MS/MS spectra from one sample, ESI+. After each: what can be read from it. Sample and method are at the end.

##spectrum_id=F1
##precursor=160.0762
69.070 ... 2.1
72.081 ... 9.7
73.084 ... 7.1
87.033 ... 1.8
114.128 ... 3.3
115.054 ... 4.0 [C9H7+ (CH3NO lost)]
117.058 ... 2.6
118.066 ... 5.6 [C8H8N+ (C2H2O lost)]
130.066 ... 10.8 [C9H8N+ (CH2O lost)]
131.069 ... 3.8
131.074 ... 2.3
132.081 ... 28.9 [C9H10N+ (CO lost)]
133.077 ... 1.7
133.084 ... 11.3
142.066 ... 3.1 [C10H8N+ (H2O lost)]
143.069 ... 4.3
153.971 ... 1.8
154.036 ... 2.1
160.076 ... 100.0 [C10H10NO+ precursor]
ID: Tentatively Indole-3-acetaldehyde, O=CCc1c[nH]c2ccccc12 (C10H9NO, [M+H]+). Energy setting: 50.
Ranked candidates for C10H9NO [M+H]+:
  0.55 Indole-3-acetaldehyde, O=CCc1c[nH]c2ccccc12
  0.45 something else

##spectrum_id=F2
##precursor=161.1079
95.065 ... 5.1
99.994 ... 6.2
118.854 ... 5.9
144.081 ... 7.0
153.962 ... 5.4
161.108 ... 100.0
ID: Ion formula probably C10H13N2+. This scan alone may not settle the call. Energy setting: 20.

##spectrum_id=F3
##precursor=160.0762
72.081 ... 4.4
73.084 ... 5.0
112.985 ... 1.7
114.128 ... 3.7
115.054 ... 3.9 [C9H7+ (CH3NO lost)]
117.057 ... 3.6 [C8H7N+•]
118.065 ... 4.3 [C8H8N+ (C2H2O lost)]
129.092 ... 2.5
130.065 ... 8.8 [C9H8N+ (CH2O lost)]
132.081 ... 30.6 [C9H10N+ (CO lost)]
133.084 ... 11.2
142.066 ... 2.7 [C10H8N+ (H2O lost)]
143.069 ... 2.2
160.076 ... 100.0 [C10H10NO+ precursor]
ID: Tentatively Indole-3-acetaldehyde, O=CCc1c[nH]c2ccccc12 (C10H9NO, [M+H]+). Energy setting: 50.
Ranked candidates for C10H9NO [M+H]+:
  0.55 Indole-3-acetaldehyde, O=CCc1c[nH]c2ccccc12
  0.45 something else

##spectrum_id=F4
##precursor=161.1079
120.081 ... 12.1 [C8H10N+ (C2H3N lost)]
144.081 ... 12.7 [C10H10N+ (NH3 lost)]
153.890 ... 5.9
161.108 ... 100.0 [C10H13N2+ precursor]
ID: Ion formula probably C10H13N2+. This scan alone may not settle the call. Energy setting: 20.

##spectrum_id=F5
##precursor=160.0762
72.081 ... 4.6
73.084 ... 5.2
114.128 ... 2.4
115.055 ... 4.0 [C9H7+ (CH3NO lost)]
117.058 ... 3.6 [C8H7N+•]
118.065 ... 7.2 [C8H8N+ (C2H2O lost)]
129.092 ... 2.3
130.065 ... 9.7 [C9H8N+ (CH2O lost)]
131.068 ... 2.3
131.074 ... 2.2
132.081 ... 27.4 [C9H10N+ (CO lost)]
133.084 ... 7.3
135.055 ... 1.7
142.065 ... 3.9 [C10H8N+ (H2O lost)]
143.069 ... 4.5
145.170 ... 1.9
151.076 ... 2.8
160.076 ... 100.0 [C10H10NO+ precursor]
ID: Tentatively Indole-3-acetaldehyde, O=CCc1c[nH]c2ccccc12 (C10H9NO, [M+H]+). Energy setting: 50.
Ranked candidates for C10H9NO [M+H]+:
  0.55 Indole-3-acetaldehyde, O=CCc1c[nH]c2ccccc12
  0.45 something else

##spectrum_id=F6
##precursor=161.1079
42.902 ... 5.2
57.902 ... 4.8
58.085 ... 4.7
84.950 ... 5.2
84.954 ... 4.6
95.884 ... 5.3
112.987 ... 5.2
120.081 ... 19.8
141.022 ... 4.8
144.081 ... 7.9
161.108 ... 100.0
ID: Ion formula probably C10H13N2+. This scan alone may not settle the call. Energy setting: 20.

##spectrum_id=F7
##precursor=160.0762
43.058 ... 2.3
48.909 ... 1.8
67.892 ... 2.4
73.084 ... 4.5
109.077 ... 2.2
114.128 ... 2.4
115.055 ... 3.9 [C9H7+ (CH3NO lost)]
117.058 ... 4.3 [C8H7N+•]
118.065 ... 6.6 [C8H8N+ (C2H2O lost)]
130.066 ... 9.8 [C9H8N+ (CH2O lost)]
131.068 ... 2.2
132.056 ... 2.3
132.081 ... 27.7 [C9H10N+ (CO lost)]
133.085 ... 8.9
142.065 ... 4.6 [C10H8N+ (H2O lost)]
143.069 ... 4.3
153.806 ... 1.9
153.854 ... 2.4
160.076 ... 100.0 [C10H10NO+ precursor]
ID: Tentatively Indole-3-acetaldehyde, O=CCc1c[nH]c2ccccc12 (C10H9NO, [M+H]+). Energy setting: 50.
Ranked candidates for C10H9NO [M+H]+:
  0.55 Indole-3-acetaldehyde, O=CCc1c[nH]c2ccccc12
  0.45 something else

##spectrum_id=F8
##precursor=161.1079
116.071 ... 6.5
120.081 ... 19.0 [C8H10N+ (C2H3N lost)]
132.103 ... 5.1
144.081 ... 13.2 [C10H10N+ (NH3 lost)]
153.812 ... 7.8
161.108 ... 100.0 [C10H13N2+ precursor]
ID: Ion formula probably C10H13N2+. Energy setting: 20.

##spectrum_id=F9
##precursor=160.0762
48.914 ... 2.5
64.967 ... 2.1
114.128 ... 5.4
115.054 ... 5.3 [C9H7+ (CH3NO lost)]
117.058 ... 6.1 [C8H7N+•]
118.065 ... 5.4 [C8H8N+ (C2H2O lost)]
130.065 ... 6.2 [C9H8N+ (CH2O lost)]
131.068 ... 2.7
132.081 ... 31.6 [C9H10N+ (CO lost)]
133.084 ... 7.5
142.065 ... 6.3 [C10H8N+ (H2O lost)]
143.069 ... 4.1
153.892 ... 2.3
153.948 ... 2.7
160.076 ... 100.0 [C10H10NO+ precursor]
ID: Tentatively Indole-3-acetaldehyde, O=CCc1c[nH]c2ccccc12 (C10H9NO, [M+H]+). Energy setting: 50.
Ranked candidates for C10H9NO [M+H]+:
  0.56 Indole-3-acetaldehyde, O=CCc1c[nH]c2ccccc12
  0.44 something else

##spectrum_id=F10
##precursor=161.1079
62.008 ... 5.7
120.081 ... 13.4 [C8H10N+ (C2H3N lost)]
144.081 ... 8.8 [C10H10N+ (NH3 lost)]
153.834 ... 5.6
153.876 ... 6.3
161.108 ... 100.0 [C10H13N2+ precursor]
ID: Ion formula probably C10H13N2+. Energy setting: 20.

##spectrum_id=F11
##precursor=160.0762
46.029 ... 2.2 [CH4NO+]
114.128 ... 2.7
115.054 ... 2.6 [C9H7+ (CH3NO lost)]
118.065 ... 5.9 [C8H8N+ (C2H2O lost)]
118.092 ... 1.9
130.065 ... 11.7 [C9H8N+ (CH2O lost)]
131.069 ... 2.8
132.045 ... 2.3 [C8H6NO+ (C2H4 lost)]
132.081 ... 31.7 [C9H10N+ (CO lost)]
133.085 ... 5.7
142.065 ... 4.1 [C10H8N+ (H2O lost)]
153.877 ... 2.6
160.076 ... 100.0 [C10H10NO+ precursor]
ID: Tentatively Indole-3-acetaldehyde, O=CCc1c[nH]c2ccccc12 (C10H9NO, [M+H]+). Energy setting: 50.
Ranked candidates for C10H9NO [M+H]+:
  0.55 Indole-3-acetaldehyde, O=CCc1c[nH]c2ccccc12
  0.45 something else

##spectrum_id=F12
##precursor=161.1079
144.081 ... 6.7 [C10H10N+ (NH3 lost)]
158.892 ... 4.4
161.108 ... 100.0 [C10H13N2+ precursor]
ID: Ion formula probably C10H13N2+. This scan alone may not settle the call. Energy setting: 20.
Ranked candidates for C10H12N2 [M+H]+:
  0.43 Tryptamine, NCCc1c[nH]c2ccccc12
  0.57 something else

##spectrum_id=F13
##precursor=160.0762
71.055 ... 2.3
114.128 ... 4.3
115.054 ... 4.9 [C9H7+ (CH3NO lost)]
118.066 ... 3.6 [C8H8N+ (C2H2O lost)]
125.050 ... 2.1
130.065 ... 9.0 [C9H8N+ (CH2O lost)]
131.069 ... 2.7
132.081 ... 25.0 [C9H10N+ (CO lost)]
133.084 ... 4.7
136.035 ... 2.4
142.066 ... 3.7 [C10H8N+ (H2O lost)]
143.061 ... 2.4
143.068 ... 2.5
153.823 ... 2.9
160.076 ... 100.0 [C10H10NO+ precursor]
ID: Tentatively Indole-3-acetaldehyde, O=CCc1c[nH]c2ccccc12 (C10H9NO, [M+H]+). Energy setting: 50.
Ranked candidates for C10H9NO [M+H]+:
  0.55 Indole-3-acetaldehyde, O=CCc1c[nH]c2ccccc12
  0.45 something else

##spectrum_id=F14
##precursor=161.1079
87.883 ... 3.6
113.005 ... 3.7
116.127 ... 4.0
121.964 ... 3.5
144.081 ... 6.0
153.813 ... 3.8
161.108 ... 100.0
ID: Ion formula probably C10H13N2+. This scan alone may not settle the call. Energy setting: 20.

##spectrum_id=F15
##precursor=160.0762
83.982 ... 2.6
115.055 ... 2.9 [C9H7+ (CH3NO lost)]
116.057 ... 3.3
118.066 ... 6.4 [C8H8N+ (C2H2O lost)]
130.065 ... 12.5 [C9H8N+ (CH2O lost)]
131.074 ... 2.6
132.029 ... 2.4
132.081 ... 32.9 [C9H10N+ (CO lost)]
133.084 ... 8.4
142.065 ... 4.6 [C10H8N+ (H2O lost)]
153.840 ... 4.0
160.076 ... 100.0 [C10H10NO+ precursor]
ID: Tentatively Indole-3-acetaldehyde, O=CCc1c[nH]c2ccccc12 (C10H9NO, [M+H]+). Energy setting: 50.
Ranked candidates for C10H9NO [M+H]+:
  0.54 Indole-3-acetaldehyde, O=CCc1c[nH]c2ccccc12
  0.46 something else

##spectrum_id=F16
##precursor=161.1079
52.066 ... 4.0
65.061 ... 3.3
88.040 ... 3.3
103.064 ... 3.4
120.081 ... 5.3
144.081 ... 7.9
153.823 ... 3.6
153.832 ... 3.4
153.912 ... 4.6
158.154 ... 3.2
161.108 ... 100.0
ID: Ion formula probably C10H13N2+. This scan alone may not settle the call. Energy setting: 20.

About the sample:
Organism or sample type: Bacteroides uniformis
Instrument: Thermo Orbitrap Exploris 480
Material: culture supernatant
Strain: strain A3
Medium: tryptic soy broth
Run details: condition: MECFS; sample source: Human gut bacteria
Project: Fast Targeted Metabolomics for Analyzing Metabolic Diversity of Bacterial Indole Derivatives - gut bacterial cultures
